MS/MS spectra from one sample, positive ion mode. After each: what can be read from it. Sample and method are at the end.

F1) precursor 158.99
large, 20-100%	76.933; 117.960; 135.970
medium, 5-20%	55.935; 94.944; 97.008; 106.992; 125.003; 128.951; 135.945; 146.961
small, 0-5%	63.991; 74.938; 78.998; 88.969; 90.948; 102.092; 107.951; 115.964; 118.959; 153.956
Reads as inorganic or metal-containing ion. Elutes at 368 s.

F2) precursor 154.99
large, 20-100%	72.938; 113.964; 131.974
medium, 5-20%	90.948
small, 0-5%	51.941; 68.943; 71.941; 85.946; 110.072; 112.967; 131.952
Reads as inorganic or metal-containing ion. Elutes at 370 s.

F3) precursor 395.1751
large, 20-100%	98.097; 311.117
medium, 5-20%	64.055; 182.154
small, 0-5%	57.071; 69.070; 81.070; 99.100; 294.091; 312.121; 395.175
By mass alone: 98.097 C6H12N+. Elutes at 369 s.

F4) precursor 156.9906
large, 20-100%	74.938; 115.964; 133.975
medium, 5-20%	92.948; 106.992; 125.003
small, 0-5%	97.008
Reads as inorganic or metal-containing ion. Elutes at 368 s.

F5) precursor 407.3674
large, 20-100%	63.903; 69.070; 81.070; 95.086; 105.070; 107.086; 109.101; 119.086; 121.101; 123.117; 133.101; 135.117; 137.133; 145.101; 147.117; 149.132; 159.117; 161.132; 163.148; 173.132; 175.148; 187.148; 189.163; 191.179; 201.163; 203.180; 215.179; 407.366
By mass alone: 163.148 C12H19+, 161.132 C12H17+, 159.117 C12H15+, 149.132 C11H17+, 147.117 C11H15+, 145.101 C11H13+, 137.133 C10H17+, 123.117 C9H15+, 119.086 C9H11+, 109.101 C8H13+, 107.086 C8H11+, 105.070 C8H9+, 95.086 C7H11+, 81.070 C6H9+, 69.070 C5H9+. Elutes at 368 s.

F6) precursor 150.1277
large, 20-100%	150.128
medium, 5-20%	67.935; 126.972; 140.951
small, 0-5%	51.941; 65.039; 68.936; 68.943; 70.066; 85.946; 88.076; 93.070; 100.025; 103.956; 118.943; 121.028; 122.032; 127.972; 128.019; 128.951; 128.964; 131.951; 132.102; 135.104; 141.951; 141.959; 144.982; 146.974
By mass alone: 93.070 C7H9+, 70.066 C4H8N+, 65.039 C5H5+. Elutes at 366 s.

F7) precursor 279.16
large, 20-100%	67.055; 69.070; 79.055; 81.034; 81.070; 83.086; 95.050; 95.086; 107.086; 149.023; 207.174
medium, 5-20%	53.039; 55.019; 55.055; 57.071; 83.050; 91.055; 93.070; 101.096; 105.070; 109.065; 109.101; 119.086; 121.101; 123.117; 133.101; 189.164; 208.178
By mass alone: 123.117 C9H15+, 119.086 C9H11+, 109.101 C8H13+, 109.065 C7H9O+, 107.086 C8H11+, 105.070 C8H9+, 101.096 C6H13O+, 95.086 C7H11+, 95.050 C6H7O+, 93.070 C7H9+, 91.055 C7H7+, 83.086 C6H11+, 83.050 C5H7O+, 81.070 C6H9+, 81.034 C5H5O+, 79.055 C6H7+, 69.070 C5H9+, 67.055 C5H7+. Elutes at 367 s.

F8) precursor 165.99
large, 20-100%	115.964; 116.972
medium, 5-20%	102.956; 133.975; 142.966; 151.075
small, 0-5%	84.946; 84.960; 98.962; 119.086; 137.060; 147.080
Reads as inorganic or metal-containing ion. Elutes at 369 s.

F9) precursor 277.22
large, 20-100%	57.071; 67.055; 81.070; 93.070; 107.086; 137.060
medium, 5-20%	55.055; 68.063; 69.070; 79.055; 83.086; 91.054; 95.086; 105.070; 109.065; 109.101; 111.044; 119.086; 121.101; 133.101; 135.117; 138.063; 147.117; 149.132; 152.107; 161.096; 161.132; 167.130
By mass alone: 69.070 C5H9+, 67.055 C5H7+. Elutes at 364 s.

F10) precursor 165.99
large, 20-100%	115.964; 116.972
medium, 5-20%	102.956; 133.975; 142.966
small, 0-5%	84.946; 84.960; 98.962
Reads as inorganic or metal-containing ion. Elutes at 365 s.

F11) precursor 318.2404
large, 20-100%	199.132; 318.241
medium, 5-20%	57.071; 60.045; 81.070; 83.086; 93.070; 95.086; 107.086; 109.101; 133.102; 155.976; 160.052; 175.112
By mass alone: 109.101 C8H13+, 107.086 C8H11+, 95.086 C7H11+, 93.070 C7H9+, 83.086 C6H11+, 81.070 C6H9+, 60.045 C2H6NO+. Elutes at 366 s.

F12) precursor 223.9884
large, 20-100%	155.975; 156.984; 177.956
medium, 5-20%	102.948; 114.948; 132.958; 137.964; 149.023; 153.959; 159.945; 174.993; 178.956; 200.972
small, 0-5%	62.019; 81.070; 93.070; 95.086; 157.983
Reads as inorganic or metal-containing ion. Elutes at 365 s.

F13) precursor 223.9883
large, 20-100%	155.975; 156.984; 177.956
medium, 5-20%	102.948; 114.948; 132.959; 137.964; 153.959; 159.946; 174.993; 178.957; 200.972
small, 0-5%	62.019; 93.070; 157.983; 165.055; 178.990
Reads as inorganic or metal-containing ion. Elutes at 368 s.

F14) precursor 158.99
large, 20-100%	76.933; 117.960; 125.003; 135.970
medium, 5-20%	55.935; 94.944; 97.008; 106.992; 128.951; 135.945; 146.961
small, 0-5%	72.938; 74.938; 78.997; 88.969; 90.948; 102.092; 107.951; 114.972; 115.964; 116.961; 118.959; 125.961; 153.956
Reads as inorganic or metal-containing ion. Elutes at 364 s.

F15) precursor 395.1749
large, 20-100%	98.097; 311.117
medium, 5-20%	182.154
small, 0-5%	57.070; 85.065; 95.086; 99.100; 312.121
By mass alone: 98.097 C6H12N+. Elutes at 366 s.

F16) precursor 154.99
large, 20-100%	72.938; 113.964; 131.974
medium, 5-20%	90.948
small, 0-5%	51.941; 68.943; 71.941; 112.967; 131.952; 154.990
Reads as inorganic or metal-containing ion. Elutes at 366 s.

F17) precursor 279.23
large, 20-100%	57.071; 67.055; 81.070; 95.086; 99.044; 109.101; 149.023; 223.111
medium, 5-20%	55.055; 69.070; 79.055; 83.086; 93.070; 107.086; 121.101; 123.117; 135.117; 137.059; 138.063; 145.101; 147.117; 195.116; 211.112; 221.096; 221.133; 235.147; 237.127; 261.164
By mass alone: 147.117 C11H15+, 123.117 C9H15+, 83.086 C6H11+, 79.055 C6H7+, 69.070 C5H9+, 67.055 C5H7+. Elutes at 365 s.

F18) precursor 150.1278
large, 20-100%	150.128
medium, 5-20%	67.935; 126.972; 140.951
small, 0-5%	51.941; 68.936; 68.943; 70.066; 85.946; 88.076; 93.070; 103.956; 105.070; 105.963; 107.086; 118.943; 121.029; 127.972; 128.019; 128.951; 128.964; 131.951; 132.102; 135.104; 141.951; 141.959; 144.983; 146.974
By mass alone: 107.086 C8H11+, 93.070 C7H9+, 70.066 C4H8N+. Elutes at 370 s.

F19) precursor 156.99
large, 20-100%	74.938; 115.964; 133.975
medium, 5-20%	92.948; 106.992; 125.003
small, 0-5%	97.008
Reads as inorganic or metal-containing ion. Elutes at 364 s.

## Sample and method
Source: Euphorbiaceae
Mass spectrometer: Q-Exactive Plus
Preparation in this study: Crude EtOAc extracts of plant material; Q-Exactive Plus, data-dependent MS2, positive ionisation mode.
Extract: ethyl acetate
Setting: New Caledonia
Method: Q-Exactive Plus, ddMS2, positive mode
Material: plant crude extract
Title: New Caledonian Euphorbiaceae part1
Tags: euphorbiaceae, new-caledonia
Repository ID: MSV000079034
